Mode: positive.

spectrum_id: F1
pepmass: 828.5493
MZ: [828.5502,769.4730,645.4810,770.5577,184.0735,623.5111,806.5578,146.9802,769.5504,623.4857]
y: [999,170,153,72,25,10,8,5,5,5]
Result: Ion formula C46H80NNaO8P+; adduct and structure open. Eluted at 359 s.

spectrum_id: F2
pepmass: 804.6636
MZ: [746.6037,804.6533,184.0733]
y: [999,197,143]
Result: Ion formula probably C45H92N2O7P+. The selected precursor is its M+1 isotope peak. Eluted at 428 s.

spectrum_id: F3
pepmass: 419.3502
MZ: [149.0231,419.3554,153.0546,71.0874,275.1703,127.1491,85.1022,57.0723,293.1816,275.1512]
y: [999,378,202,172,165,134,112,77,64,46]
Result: Ion formula C27H47O3+; adduct and structure open. May be an in-source fragment. Eluted at 303 s.

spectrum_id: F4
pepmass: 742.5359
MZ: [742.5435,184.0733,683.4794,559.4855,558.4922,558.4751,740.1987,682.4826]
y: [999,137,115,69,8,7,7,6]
ann: ["precursor","C5H15NO4P+",null,null,"C36H64NO3+ loss of C5H13O5P",null,null,"C38H69NO7P+ loss of C3H8O"]
Result: Ion formula probably C41H77NO8P+. Class: Glycerophospholipids. Eluted at 339 s.

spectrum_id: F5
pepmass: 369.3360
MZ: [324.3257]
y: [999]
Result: Ion formula probably C23H45O3+. This ion alone may not settle the call. Eluted at 247 s.

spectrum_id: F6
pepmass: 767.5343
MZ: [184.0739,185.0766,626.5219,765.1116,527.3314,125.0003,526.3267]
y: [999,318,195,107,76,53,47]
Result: Ion formula probably C43H77NO8P+. Class: Glycerophospholipids. The selected precursor is its M+1 isotope peak. Eluted at 395 s.

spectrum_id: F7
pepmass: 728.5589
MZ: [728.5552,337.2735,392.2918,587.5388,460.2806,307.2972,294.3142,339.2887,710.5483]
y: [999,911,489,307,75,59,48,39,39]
ann: ["precursor","C21H37O3+","C20H43NO4P+","C39H71O3+ loss of C2H8NO4P","C23H43NO6P+",null,null,"C21H39O3+","C41H77NO6P+ loss of H2O"]
Result: A weak lead: PE O-36:3, C41H78NO7P, [M+H]+. Eluted at 443 s.

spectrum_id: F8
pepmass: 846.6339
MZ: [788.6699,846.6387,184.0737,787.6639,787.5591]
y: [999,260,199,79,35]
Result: Ion formula probably C48H90NNaO7P+. This ion alone may not settle the call. Much of the strong signal is not assigned to this ion. Eluted at 462 s.

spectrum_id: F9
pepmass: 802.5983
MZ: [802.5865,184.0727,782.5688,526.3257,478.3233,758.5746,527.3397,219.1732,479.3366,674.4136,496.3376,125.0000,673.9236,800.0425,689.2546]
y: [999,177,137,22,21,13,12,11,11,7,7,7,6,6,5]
ann: [null,"C5H15NO4P+",null,null,null,"C42H81NO8P+ loss of C2H4O",null,null,"C28H47O6+",null,null,null,null,null,null]
Result: Likely formula C44H84NO9P ([M+H]+, ion C44H85NO9P+). This scan alone may not settle the call. Eluted at 376 s.

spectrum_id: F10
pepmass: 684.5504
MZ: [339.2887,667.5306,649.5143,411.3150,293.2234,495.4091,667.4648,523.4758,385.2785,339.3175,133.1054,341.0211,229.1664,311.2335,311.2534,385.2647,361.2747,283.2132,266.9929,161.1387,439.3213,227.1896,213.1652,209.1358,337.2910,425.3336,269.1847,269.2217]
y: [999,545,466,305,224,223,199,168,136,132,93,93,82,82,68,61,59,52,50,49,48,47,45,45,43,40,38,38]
ann: ["C21H39O3+","C43H71O5+ loss of NH3",null,"C27H41NO2+•",null,"C33H53NO2+•",null,null,null,null,null,null,null,null,null,null,"C23H37O3+",null,null,null,"C29H43O3+",null,"C16H21+",null,"C25H37+",null,null,null]
Result: Ion formula probably C43H74NO5+. Eluted at 459 s.

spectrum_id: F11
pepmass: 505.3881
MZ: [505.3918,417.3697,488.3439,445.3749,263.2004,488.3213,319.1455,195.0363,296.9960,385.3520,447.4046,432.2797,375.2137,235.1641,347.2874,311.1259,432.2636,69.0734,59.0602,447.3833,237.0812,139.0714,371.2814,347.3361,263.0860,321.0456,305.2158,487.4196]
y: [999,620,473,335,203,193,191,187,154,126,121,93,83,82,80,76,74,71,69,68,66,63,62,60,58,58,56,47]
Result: Ion formula probably C31H53O5+. Eluted at 303 s.

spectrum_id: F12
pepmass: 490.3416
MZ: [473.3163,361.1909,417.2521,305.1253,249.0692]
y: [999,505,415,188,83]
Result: Ion formula probably C29H49NO3P+. This scan alone may not settle the call. Eluted at 285 s.

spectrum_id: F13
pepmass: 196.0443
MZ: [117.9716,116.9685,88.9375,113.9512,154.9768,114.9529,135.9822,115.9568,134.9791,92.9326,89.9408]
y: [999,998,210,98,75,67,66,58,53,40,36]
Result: Reads as inorganic or metal-containing ion. Eluted at 456 s.

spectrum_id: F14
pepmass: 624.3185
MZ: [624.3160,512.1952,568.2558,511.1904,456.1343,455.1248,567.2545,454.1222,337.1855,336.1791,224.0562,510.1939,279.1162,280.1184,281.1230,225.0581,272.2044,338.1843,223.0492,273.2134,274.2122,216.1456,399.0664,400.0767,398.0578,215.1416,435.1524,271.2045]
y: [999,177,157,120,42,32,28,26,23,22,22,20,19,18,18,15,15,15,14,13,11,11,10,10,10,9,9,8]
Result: Formula candidates: C32H50NO9S+ 0.16. Eluted at 288 s.

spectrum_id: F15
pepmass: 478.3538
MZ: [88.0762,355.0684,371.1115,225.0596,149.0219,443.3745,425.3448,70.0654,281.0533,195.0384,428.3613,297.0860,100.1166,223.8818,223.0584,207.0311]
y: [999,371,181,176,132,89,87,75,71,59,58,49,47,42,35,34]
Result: By mass alone: 88.0762 C4H10NO+, 70.0654 C4H8N+. Eluted at 247 s.

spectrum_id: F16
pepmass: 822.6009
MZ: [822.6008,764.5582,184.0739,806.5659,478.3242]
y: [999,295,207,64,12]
ann: ["precursor","C44H79NO7P+ loss of C3H6O","C5H15NO4P+",null,null]
Result: Ion formula probably C47H85NO8P+. Class: Glycerophospholipids. This scan alone may not settle the call. Eluted at 370 s.

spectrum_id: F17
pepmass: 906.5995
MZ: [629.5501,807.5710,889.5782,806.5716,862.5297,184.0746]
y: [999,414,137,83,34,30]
ann: ["C41H73O4+",null,"C47H86O13P+ loss of NH3","C46H81NO8P+ loss of CH8O5",null,null]
Result: Ion formula probably C47H89NO13P+. Class: Glycerophospholipids. Eluted at 371 s.

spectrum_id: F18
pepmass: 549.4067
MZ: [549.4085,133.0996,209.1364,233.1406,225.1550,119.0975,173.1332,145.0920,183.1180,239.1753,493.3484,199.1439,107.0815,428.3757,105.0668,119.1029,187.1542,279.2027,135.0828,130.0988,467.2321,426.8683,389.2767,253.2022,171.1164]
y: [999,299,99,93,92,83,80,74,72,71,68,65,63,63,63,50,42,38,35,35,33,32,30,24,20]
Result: Losses from the precursor: C4H8 to 493.3484. By mass alone: 173.1332 C13H17+, 107.0815 C3H11N2O2+. Eluted at 279 s.

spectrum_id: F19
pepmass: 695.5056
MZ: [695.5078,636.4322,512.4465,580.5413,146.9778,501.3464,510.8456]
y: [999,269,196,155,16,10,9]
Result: Ion formula C37H73N2NaO6P+; adduct and structure open. This scan alone may not settle the call. Eluted at 276 s.

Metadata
Organism or sample type: Homo sapiens
Sample metadata: time: baseline before first ECT; method: QTOF positive mode; material: blood plasma; treatment: electroconvulsive therapy; clinical group: treatment-resistant depression
Dataset: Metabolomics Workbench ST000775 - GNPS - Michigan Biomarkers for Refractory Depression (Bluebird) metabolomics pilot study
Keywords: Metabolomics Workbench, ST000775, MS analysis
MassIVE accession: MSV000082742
